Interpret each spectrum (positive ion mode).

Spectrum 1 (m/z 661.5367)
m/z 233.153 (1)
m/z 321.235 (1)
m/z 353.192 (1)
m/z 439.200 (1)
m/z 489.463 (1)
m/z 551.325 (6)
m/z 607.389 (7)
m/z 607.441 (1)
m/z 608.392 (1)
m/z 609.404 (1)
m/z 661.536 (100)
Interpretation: Best ion formula, uncertain: C39H74NaO6+. This scan alone may not settle the call. RT = 743 s

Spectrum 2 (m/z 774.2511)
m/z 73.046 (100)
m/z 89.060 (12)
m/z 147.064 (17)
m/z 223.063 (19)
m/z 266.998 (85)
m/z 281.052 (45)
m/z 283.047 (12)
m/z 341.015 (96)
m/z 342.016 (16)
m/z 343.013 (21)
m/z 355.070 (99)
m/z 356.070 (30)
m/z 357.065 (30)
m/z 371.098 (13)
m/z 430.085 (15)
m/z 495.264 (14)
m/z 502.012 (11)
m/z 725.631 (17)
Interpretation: By mass alone: 89.060 C4H9O2+. RT = 728 s

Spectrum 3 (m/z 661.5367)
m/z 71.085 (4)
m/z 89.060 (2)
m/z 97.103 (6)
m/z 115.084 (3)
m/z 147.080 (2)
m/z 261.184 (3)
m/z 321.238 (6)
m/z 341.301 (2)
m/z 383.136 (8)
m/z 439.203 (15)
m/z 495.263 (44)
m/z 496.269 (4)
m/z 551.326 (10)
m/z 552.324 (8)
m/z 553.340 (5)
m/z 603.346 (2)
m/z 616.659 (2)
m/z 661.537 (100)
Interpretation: Best ion formula, uncertain: C39H74NaO6+. RT = 742 s

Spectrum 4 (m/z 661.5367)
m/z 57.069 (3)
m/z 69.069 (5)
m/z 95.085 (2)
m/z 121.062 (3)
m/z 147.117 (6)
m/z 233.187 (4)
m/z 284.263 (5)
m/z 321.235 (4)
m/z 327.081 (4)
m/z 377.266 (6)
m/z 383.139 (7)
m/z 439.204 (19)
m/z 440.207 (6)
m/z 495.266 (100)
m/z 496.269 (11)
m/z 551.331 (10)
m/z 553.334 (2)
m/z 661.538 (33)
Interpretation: Best ion formula, uncertain: C39H74NaO6+. Some main peaks are unassigned, so the spectrum may be mixed. RT = 727 s

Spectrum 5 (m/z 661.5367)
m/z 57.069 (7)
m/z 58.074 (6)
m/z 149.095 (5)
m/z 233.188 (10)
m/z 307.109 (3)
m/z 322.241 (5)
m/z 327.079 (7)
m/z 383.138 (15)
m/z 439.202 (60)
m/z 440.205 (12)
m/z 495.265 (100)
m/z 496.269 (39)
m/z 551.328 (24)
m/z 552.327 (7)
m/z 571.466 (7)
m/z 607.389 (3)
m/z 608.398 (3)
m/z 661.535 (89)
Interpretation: Best ion formula, uncertain: C39H74NaO6+. Some main peaks are unassigned, so the spectrum may be mixed. RT = 724 s

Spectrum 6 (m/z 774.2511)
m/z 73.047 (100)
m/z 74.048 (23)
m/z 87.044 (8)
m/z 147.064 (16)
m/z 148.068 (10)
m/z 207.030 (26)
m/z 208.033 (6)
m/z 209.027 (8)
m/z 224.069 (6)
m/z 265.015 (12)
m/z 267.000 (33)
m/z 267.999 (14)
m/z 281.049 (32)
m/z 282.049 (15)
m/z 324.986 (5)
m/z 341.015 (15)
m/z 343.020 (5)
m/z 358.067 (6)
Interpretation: Reads as siloxane background ion. Confidence 0.95. RT = 728 s

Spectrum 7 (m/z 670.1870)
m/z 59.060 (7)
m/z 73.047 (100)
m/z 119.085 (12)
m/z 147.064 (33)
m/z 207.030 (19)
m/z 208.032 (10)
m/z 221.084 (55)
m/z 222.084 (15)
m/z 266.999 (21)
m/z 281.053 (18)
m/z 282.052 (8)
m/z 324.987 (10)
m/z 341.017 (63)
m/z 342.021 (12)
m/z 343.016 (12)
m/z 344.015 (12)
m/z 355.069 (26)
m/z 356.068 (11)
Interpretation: By mass alone: 119.085 C9H11+, 59.060 C2H7N2+. RT = 738 s

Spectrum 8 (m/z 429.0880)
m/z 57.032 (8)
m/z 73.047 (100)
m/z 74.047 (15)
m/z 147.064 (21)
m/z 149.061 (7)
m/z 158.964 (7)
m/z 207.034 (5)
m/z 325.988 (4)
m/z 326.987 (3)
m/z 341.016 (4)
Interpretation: Reads as siloxane background ion. Confidence 0.95. RT = 735 s

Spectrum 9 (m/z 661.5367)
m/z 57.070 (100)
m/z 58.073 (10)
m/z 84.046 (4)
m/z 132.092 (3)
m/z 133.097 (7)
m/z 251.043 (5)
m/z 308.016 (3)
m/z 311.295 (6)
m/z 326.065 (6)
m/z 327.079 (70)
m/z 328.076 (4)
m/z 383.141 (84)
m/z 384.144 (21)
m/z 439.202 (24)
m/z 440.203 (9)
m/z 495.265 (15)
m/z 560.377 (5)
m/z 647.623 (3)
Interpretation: Best ion formula, uncertain: C39H74NaO6+. This scan alone may not settle the call. RT = 727 s

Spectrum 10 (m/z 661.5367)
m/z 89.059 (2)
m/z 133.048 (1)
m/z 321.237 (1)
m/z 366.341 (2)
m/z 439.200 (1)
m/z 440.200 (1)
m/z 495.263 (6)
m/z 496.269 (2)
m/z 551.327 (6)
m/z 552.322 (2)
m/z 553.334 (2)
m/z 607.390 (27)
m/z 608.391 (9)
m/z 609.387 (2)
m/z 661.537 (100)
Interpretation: Best ion formula, uncertain: C39H74NaO6+. This scan alone may not settle the call. RT = 724 s

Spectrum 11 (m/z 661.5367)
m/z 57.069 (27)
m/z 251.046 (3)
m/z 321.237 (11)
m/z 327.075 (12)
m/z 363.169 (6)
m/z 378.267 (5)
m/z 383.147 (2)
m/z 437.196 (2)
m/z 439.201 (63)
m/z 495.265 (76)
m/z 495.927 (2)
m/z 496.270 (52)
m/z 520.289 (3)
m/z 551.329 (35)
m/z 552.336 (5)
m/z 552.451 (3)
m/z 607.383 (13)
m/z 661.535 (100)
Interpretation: Best ion formula, uncertain: C39H74NaO6+. Some main peaks are unassigned, so the spectrum may be mixed. RT = 725 s

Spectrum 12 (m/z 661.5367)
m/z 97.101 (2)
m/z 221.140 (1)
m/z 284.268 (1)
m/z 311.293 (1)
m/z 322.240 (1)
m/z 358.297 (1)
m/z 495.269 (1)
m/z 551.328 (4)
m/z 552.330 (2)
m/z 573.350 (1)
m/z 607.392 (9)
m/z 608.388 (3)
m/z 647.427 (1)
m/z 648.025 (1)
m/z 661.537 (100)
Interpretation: Best ion formula, uncertain: C39H74NaO6+. This scan alone may not settle the call. RT = 742 s

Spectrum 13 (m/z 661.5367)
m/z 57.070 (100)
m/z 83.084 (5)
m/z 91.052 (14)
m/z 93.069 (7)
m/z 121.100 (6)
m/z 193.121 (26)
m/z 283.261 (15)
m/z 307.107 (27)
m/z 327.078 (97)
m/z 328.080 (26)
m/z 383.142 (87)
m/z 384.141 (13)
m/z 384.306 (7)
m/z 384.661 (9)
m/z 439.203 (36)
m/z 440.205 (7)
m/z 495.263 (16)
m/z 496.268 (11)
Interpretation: Best ion formula, uncertain: C39H74NaO6+. This scan alone may not settle the call. RT = 741 s

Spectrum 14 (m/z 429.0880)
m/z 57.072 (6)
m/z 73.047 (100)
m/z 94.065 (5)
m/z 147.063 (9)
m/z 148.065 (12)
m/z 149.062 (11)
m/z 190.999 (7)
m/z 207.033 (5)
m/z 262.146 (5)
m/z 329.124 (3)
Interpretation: Reads as siloxane background ion. Confidence 0.95. RT = 735 s

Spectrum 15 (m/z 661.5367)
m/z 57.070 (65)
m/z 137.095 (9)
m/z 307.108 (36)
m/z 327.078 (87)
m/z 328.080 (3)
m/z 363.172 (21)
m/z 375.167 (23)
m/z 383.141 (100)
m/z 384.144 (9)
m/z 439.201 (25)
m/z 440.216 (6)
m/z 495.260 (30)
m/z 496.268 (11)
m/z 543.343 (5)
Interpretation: Best ion formula, uncertain: C39H74NaO6+. This scan alone may not settle the call. RT = 742 s

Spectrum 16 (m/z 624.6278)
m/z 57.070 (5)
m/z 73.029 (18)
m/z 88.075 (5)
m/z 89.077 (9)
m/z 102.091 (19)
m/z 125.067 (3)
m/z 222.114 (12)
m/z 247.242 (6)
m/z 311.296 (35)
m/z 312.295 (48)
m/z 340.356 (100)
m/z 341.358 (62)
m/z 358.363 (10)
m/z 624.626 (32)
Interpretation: [M+H]+ of C40H81NO3; a weak lead is 2-[2-hydroxyethyl(octadecyl)amino]ethyl octadecanoate, CCCCCCCCCCCCCCCCCCN(CCO)CCOC(=O)CCCCCCCCCCCCCCCCC or something close to it. Confidence 0.69. RT = 737 s.
Structure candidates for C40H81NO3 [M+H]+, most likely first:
- 2-[2-hydroxyethyl(octadecyl)amino]ethyl octadecanoate, CCCCCCCCCCCCCCCCCCN(CCO)CCOC(=O)CCCCCCCCCCCCCCCCC (0.69)
- something else (0.31)
Peak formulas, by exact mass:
- m/z 57.070 C4H9+
- m/z 73.029 C3H5O2+
- m/z 88.075 C4H10NO+
- m/z 102.091 C5H12NO+
- m/z 247.242 C18H31+
- m/z 311.296 C20H39O2+
- m/z 340.356 C22H46NO+
- m/z 624.626 precursor

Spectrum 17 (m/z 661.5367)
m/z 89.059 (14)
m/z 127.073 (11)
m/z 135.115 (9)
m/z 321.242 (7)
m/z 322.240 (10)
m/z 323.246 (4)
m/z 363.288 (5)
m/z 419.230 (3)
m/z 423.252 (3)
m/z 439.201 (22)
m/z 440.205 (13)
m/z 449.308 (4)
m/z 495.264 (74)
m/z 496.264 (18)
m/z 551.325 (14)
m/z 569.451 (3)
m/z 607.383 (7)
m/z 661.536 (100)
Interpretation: Best ion formula, uncertain: C39H74NaO6+. Some main peaks are unassigned, so the spectrum may be mixed. RT = 741 s

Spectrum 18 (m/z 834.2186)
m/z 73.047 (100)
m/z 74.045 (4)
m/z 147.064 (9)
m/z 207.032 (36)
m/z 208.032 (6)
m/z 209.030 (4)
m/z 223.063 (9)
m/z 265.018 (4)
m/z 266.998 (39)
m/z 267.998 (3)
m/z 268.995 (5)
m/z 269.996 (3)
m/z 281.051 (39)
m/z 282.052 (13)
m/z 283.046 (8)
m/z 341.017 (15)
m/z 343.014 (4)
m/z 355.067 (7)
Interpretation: Reads as siloxane background ion. Confidence 0.95. RT = 727 s

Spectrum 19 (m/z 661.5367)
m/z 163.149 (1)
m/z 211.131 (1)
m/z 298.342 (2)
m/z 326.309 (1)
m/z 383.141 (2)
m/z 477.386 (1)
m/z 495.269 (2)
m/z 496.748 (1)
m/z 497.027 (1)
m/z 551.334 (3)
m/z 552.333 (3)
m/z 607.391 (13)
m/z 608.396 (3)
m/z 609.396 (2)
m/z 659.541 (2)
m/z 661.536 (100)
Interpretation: Best ion formula, uncertain: C39H74NaO6+. This scan alone may not settle the call. RT = 741 s

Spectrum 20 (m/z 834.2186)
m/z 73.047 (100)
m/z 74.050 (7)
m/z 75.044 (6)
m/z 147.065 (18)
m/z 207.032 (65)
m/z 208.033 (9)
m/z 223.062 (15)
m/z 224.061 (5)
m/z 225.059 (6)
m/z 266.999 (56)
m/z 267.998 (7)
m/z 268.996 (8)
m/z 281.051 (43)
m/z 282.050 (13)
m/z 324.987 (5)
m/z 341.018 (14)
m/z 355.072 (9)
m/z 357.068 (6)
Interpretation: Reads as siloxane background ion. Confidence 0.95. RT = 722 s

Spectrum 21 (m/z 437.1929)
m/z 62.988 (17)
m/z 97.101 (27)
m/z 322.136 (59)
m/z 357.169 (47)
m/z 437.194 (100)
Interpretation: Best ion formula, uncertain: C24H30NaO6+. This scan alone may not settle the call. RT = 733 s

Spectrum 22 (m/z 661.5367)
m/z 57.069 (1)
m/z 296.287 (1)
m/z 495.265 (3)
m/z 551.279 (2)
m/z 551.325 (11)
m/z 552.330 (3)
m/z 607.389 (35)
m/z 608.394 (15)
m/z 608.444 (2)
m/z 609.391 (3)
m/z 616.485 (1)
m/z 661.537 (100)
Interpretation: Best ion formula, uncertain: C39H74NaO6+. This scan alone may not settle the call. RT = 723 s

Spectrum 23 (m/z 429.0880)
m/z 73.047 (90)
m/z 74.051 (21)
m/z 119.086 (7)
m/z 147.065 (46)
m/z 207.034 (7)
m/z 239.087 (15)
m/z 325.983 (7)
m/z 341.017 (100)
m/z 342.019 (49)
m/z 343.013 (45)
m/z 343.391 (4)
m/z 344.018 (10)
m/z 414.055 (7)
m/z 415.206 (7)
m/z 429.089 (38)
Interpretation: Reads as siloxane background ion. Confidence 0.95. RT = 735 s

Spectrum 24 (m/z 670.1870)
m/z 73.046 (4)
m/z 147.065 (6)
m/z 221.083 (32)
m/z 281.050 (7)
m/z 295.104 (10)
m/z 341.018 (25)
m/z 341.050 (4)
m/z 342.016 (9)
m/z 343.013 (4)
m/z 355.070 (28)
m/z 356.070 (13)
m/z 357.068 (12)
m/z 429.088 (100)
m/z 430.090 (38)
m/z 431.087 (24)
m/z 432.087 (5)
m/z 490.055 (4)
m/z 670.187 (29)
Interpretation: Reads as siloxane background ion. Confidence 0.95. RT = 736 s

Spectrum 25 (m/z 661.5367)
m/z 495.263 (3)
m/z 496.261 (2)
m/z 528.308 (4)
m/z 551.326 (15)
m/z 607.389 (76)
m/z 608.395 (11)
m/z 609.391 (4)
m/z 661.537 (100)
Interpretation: Best ion formula, uncertain: C39H74NaO6+. This scan alone may not settle the call. Some main peaks are unassigned, so the spectrum may be mixed. RT = 725 s

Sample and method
Acquired on: 6545 Q-TOF LC/MS
Sample: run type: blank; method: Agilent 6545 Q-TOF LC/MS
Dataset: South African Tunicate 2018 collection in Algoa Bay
